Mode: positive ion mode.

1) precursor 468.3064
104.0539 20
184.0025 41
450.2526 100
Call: Best ion formula, uncertain: C22H47NO7P+. Much of the strong signal is not assigned to this ion. RT 6.1 min.

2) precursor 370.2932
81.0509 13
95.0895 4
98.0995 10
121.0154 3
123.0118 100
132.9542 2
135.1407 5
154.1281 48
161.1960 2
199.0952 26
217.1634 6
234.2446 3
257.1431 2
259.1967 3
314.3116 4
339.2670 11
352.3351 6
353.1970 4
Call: Best ion formula, uncertain: C21H40NO4+. Much of the strong signal is not assigned to this ion. RT 6.6 min.

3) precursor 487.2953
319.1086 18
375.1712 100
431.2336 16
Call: Tentatively CC(C)(C)c1cc2c(c(C(C)(C)C)c1)OP(=O)(O)Oc1c(cc(C(C)(C)C)cc1C(C)(C)C)C2 (C29H43O4P, [M+H]+). RT 6.0 min.
Assigned peaks: 431.2336: C25H36O4P+ (loss of C4H8) | 375.1712: C21H28O4P+ | 319.1086: C17H20O4P+
Candidates for C29H43O4P [M+H]+, with the chance of each: CC(C)(C)c1cc2c(c(C(C)(C)C)c1)OP(=O)(O)Oc1c(cc(C(C)(C)C)cc1C(C)(C)C)C2 (0.54) | CC(C)(C)c1ccc2c(C(C)(C)C)c1Cc1c(C(C)(C)C)ccc(c1C(C)(C)C)OP(=O)(O)O2 (0.04) | COP1(=O)Oc2c(cc(C(C)(C)C)cc2C(C)(C)C)-c2cc(C(C)(C)C)cc(C(C)(C)C)c2O1 (0.04) | CC(C)(C)c1cc2c(c(C(C)(C)C)c1)Cc1c(cc(C(C)(C)C)cc1C(C)(C)C)OP(=O)(O)O2 (0.04) | none of these (0.34)

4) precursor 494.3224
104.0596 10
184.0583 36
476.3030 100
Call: Best ion formula, uncertain: C24H49NO7P+. A better scan would help confirm this. Much of the strong signal is not assigned to this ion. RT 6.5 min.

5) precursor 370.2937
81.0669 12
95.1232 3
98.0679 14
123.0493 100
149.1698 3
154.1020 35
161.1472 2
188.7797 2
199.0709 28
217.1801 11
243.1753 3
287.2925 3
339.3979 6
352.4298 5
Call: Best ion formula, uncertain: C21H40NO4+. Much of the strong signal is not assigned to this ion. RT 6.3 min.

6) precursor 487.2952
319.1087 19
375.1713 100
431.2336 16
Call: Tentatively CC(C)(C)c1cc2c(c(C(C)(C)C)c1)OP(=O)(O)Oc1c(cc(C(C)(C)C)cc1C(C)(C)C)C2 (C29H43O4P, [M+H]+). RT 5.7 min.
Assigned peaks: 431.2336: C25H36O4P+ (loss of C4H8) | 375.1713: C21H28O4P+ | 319.1087: C17H20O4P+
Candidates for C29H43O4P [M+H]+, with the chance of each: CC(C)(C)c1cc2c(c(C(C)(C)C)c1)OP(=O)(O)Oc1c(cc(C(C)(C)C)cc1C(C)(C)C)C2 (0.53) | CC(C)(C)c1ccc2c(C(C)(C)C)c1Cc1c(C(C)(C)C)ccc(c1C(C)(C)C)OP(=O)(O)O2 (0.04) | COP1(=O)Oc2c(cc(C(C)(C)C)cc2C(C)(C)C)-c2cc(C(C)(C)C)cc(C(C)(C)C)c2O1 (0.04) | CC(C)(C)c1cc2c(c(C(C)(C)C)c1)Cc1c(cc(C(C)(C)C)cc1C(C)(C)C)OP(=O)(O)O2 (0.04) | none of these (0.35)

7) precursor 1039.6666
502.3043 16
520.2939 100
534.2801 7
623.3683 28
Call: Best ion formula, uncertain: C52H101N2O14P2+. A better scan would help confirm this. Much of the strong signal is not assigned to this ion. RT 6.8 min.

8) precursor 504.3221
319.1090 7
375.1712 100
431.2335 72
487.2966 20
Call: Best ion formula, uncertain: C29H47NO4P+. RT 5.8 min.
Assigned peaks: 487.2966: C29H44O4P+ (loss of NH3) | 431.2335: C25H36O4P+ (loss of C4H11N) | 375.1712: C21H28O4P+ | 319.1090: C17H20O4P+
Candidates for C29H43O4P [M+NH4]+, with the chance of each: CC(C)(C)c1cc2c(c(C(C)(C)C)c1)OP(=O)(O)Oc1c(cc(C(C)(C)C)cc1C(C)(C)C)C2 (0.47) | none of these (0.53)

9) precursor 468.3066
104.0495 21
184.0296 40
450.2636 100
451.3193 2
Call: The ion is C22H47NO7P+. A better scan would help confirm this. Much of the strong signal is not assigned to this ion. RT 6.3 min.

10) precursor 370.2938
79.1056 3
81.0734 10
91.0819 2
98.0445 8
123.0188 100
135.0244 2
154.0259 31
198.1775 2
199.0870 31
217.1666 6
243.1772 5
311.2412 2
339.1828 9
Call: Best ion formula, uncertain: C21H40NO4+. A better scan would help confirm this. Much of the strong signal is not assigned to this ion. RT 5.8 min.

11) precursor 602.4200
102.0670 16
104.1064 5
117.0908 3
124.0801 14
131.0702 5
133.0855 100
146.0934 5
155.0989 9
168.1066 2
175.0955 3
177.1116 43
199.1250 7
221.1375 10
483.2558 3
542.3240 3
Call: Small ions: 133.0855 C6H13O3+, 131.0702 C6H11O3+. Possible markers: 133.0855 (polyethylene glycol unit). RT 6.6 min.

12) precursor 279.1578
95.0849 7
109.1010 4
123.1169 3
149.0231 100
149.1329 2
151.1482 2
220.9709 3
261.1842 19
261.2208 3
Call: Tentatively Dibutyl phthalate, CCCCOC(=O)c1ccccc1C(=O)OCCCC or a related isomer (C16H22O4, [M+H]+). Class: Benzene and substituted derivatives. RT 5.7 min.
Assigned peaks: 149.0231: C8H5O3+ | 95.0849: C7H11+
Candidates for C16H22O4 [M+H]+, with the chance of each: Dibutyl phthalate, CCCCOC(=O)c1ccccc1C(=O)OCCCC (0.50) | Diisobutyl phthalate, CC(C)COC(=O)c1ccccc1C(=O)OCC(C)C (0.07) | MEHP, CCCCC(CC)COC(=O)c1ccccc1C(=O)O (0.05) | none of these (0.38)

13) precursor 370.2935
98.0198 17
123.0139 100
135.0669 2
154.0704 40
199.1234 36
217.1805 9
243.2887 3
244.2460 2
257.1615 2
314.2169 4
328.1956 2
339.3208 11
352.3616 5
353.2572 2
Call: Best ion formula, uncertain: C21H40NO4+. A better scan would help confirm this. Much of the strong signal is not assigned to this ion. RT 6.4 min.

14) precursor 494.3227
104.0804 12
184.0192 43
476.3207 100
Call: Best ion formula, uncertain: C24H49NO7P+. A better scan would help confirm this. Much of the strong signal is not assigned to this ion. RT 6.4 min.

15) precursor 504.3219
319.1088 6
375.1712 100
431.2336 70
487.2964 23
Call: Best ion formula, uncertain: C29H47NO4P+. RT 6.0 min.
Assigned peaks: 487.2964: C29H44O4P+ (loss of NH3) | 431.2336: C25H36O4P+ (loss of C4H11N) | 375.1712: C21H28O4P+ | 319.1088: C17H20O4P+
Candidates for C29H43O4P [M+NH4]+, with the chance of each: CC(C)(C)c1cc2c(c(C(C)(C)C)c1)OP(=O)(O)Oc1c(cc(C(C)(C)C)cc1C(C)(C)C)C2 (0.47) | none of these (0.53)

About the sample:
MS platform: LTQ Velos ETD
Run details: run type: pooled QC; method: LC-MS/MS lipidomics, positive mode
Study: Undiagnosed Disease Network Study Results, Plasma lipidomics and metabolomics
